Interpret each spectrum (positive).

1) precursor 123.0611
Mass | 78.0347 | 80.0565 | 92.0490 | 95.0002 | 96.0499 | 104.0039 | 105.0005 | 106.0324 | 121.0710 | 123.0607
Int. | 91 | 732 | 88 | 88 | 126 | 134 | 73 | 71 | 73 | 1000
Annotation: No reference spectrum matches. Formula: undetermined. Precursor loses HCN to 96.0499, HNCO to 80.0565. Eluted at 1.2 min.

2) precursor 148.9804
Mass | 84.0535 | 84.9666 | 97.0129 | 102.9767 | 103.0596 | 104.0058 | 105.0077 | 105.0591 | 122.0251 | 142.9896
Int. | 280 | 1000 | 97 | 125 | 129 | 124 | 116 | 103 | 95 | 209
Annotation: Likely inorganic or metal-containing ion. A better scan would help confirm this. Confidence 0.78. Eluted at 1.1 min.

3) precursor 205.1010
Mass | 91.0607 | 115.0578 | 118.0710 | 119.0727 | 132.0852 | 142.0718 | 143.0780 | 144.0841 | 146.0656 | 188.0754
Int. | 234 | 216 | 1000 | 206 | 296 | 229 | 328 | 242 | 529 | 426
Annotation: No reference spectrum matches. Formula: undetermined. Precursor loses NH3 to 188.0754. Eluted at 1.1 min.

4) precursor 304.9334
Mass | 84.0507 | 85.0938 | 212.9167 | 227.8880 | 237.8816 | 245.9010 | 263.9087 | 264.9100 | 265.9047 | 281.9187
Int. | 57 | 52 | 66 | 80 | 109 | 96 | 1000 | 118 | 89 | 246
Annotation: Likely inorganic or metal-containing ion. Confidence 0.80. Eluted at 1.2 min.

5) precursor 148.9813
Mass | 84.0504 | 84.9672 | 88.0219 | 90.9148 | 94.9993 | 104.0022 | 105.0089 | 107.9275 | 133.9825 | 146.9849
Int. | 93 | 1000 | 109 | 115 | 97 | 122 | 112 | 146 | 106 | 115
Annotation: Likely inorganic or metal-containing ion. A better scan would help confirm this. Confidence 0.73. Eluted at 1.1 min.

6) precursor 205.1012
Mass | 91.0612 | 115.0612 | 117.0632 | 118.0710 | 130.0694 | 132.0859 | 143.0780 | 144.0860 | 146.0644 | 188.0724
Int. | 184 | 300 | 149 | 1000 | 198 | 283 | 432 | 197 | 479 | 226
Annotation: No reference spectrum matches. Formula: undetermined. Precursor loses C2H5NO2 to 130.0694. Eluted at 1.2 min.

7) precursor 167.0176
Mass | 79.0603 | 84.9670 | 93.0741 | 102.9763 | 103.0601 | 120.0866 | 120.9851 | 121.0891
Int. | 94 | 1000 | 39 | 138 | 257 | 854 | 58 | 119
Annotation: Likely inorganic or metal-containing ion. A better scan would help confirm this. Confidence 0.77. Eluted at 1.2 min.

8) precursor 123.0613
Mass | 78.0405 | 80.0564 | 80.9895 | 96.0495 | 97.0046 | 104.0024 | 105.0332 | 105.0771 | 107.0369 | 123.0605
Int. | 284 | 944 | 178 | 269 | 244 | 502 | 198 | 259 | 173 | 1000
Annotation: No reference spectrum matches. Formula: undetermined. Precursor loses HNCO to 80.0564, CH3NO to 78.0405. Eluted at 1.2 min.

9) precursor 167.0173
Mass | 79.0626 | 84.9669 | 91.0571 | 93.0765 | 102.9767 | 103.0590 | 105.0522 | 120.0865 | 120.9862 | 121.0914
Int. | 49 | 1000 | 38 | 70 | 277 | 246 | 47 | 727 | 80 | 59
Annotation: Likely inorganic or metal-containing ion. A better scan would help confirm this. Confidence 0.78. Eluted at 1.2 min.

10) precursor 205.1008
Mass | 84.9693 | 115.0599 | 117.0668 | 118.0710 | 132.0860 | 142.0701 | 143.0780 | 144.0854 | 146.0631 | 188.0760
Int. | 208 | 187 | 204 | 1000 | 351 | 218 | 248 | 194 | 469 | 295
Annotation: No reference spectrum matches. Formula: undetermined. Precursor loses NH3 to 188.0760. Eluted at 1.2 min.

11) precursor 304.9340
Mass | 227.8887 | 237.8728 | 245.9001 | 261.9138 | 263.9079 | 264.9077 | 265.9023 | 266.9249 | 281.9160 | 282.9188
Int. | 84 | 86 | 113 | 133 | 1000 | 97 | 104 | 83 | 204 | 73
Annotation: Likely inorganic or metal-containing ion. A better scan would help confirm this. Confidence 0.78. Eluted at 1.1 min.

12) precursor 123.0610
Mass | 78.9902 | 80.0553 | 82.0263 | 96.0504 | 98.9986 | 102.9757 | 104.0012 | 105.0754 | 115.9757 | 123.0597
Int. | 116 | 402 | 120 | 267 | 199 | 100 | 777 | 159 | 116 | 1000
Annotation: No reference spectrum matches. Formula: undetermined. Precursor loses HCN to 96.0504, HNCO to 80.0553. Eluted at 1.1 min.

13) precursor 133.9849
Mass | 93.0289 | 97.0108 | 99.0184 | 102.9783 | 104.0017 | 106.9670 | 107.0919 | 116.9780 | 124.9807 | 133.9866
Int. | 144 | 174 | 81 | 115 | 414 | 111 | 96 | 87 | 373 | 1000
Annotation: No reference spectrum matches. Formula: undetermined. Eluted at 1.2 min.

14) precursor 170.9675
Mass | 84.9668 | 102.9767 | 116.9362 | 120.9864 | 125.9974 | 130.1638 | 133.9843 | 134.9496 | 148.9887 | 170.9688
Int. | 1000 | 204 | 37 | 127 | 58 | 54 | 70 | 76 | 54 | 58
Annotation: Likely inorganic or metal-containing ion. Confidence 0.80. Eluted at 1.1 min.

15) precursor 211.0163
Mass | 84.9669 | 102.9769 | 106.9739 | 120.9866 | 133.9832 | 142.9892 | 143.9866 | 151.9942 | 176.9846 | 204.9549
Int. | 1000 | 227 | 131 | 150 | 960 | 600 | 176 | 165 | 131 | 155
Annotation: Likely inorganic or metal-containing ion. A better scan would help confirm this. Confidence 0.78. Eluted at 1.2 min.

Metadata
Species: Mus musculus
Instrument: impact
Time: 8 weeks post-infection
Treatment: Leishmania major infection
Material: ear tissue, lesion site or matched center
Extract: aqueous (50% methanol)
Study: Leishmania major ear infection Apr 2017
